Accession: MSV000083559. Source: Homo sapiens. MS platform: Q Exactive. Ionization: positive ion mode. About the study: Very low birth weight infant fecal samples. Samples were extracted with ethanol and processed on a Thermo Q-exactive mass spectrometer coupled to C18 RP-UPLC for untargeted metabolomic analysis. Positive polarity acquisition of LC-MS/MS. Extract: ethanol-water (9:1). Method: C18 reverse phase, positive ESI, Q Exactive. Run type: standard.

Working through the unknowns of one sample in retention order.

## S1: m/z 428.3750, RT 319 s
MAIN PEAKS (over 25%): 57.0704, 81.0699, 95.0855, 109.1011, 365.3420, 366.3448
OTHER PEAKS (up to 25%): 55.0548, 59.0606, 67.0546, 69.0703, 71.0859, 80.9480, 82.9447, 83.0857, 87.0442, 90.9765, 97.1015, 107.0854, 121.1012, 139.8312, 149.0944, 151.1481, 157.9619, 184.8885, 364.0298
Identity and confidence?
Best ion formula, uncertain: C25H50NO4+. This spectrum alone may not be enough to confirm it. Confidence 0.59.
Peak assignments: m/z 55.0548 C4H7+; m/z 57.0704 C4H9+; m/z 67.0546 C5H7+; m/z 69.0703 C5H9+; m/z 71.0859 C5H11+; m/z 81.0699 C6H9+; m/z 83.0857 C6H11+; m/z 87.0442 C4H7O2+; m/z 95.0855 C7H11+; m/z 97.1015 C7H13+; m/z 107.0854 C8H11+; m/z 109.1011 C8H13+; m/z 121.1012 C9H13+; m/z 151.1481 C11H19+; m/z 365.3420 C24H45O2+ (CH5NO2 lost)
Candidates for C25H50NO4 [M]+, with the chance of each: CCCCCCCCC=CCCCCCCCC(=O)OCC[N+](C)(CCO)CCO, p=0.16; not listed, p=0.84

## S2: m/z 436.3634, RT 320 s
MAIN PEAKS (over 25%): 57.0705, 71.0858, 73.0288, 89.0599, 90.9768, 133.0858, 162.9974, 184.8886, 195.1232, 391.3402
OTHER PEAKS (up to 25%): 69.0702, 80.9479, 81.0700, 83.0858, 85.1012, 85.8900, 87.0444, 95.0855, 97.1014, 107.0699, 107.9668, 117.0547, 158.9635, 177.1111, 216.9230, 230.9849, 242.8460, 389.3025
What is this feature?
Ion C23H50NO6+, likely [M+NH4]+ of C23H46O6; structure open. Confidence 0.85.
Peak assignments: m/z 57.0705 C4H9+; m/z 69.0702 C5H9+; m/z 71.0858 C5H11+; m/z 73.0288 C3H5O2+; m/z 81.0700 C6H9+; m/z 83.0858 C6H11+; m/z 85.1012 C6H13+; m/z 87.0444 C4H7O2+; m/z 95.0855 C7H11+; m/z 97.1014 C7H13+; m/z 107.0699 C4H11O3+; m/z 117.0547 C5H9O3+; m/z 195.1232 C8H19O5+; m/z 391.3402 C22H47O5+ (CH3NO lost)
Candidates for C23H46O6 [M+NH4]+, with the chance of each: CCCCCCCCCCCCCCOCCOCCOCCOCCOC=O (in silico), p=0.21; not listed, p=0.79

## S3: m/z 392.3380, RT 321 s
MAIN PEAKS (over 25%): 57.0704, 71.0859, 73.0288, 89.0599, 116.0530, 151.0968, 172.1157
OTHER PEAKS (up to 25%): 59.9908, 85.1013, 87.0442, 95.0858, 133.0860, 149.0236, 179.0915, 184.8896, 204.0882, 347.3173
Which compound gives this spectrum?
Ion C21H46NO5+, likely [M+NH4]+ of C21H42O5; structure open. Confidence 0.76.
Peak assignments: m/z 57.0704 C4H9+; m/z 71.0859 C5H11+; m/z 73.0288 C3H5O2+; m/z 85.1013 C6H13+; m/z 87.0442 C4H7O2+; m/z 95.0858 C7H11+; m/z 151.0968 C6H15O4+; m/z 179.0915 C7H15O5+; m/z 347.3173 C20H43O4+ (CH3NO lost)
Candidates for C21H42O5 [M+NH4]+, with the chance of each: CCCCCCCCCCCCCCOCCOCCOCCOC=O (in silico), p=0.17; not listed, p=0.83
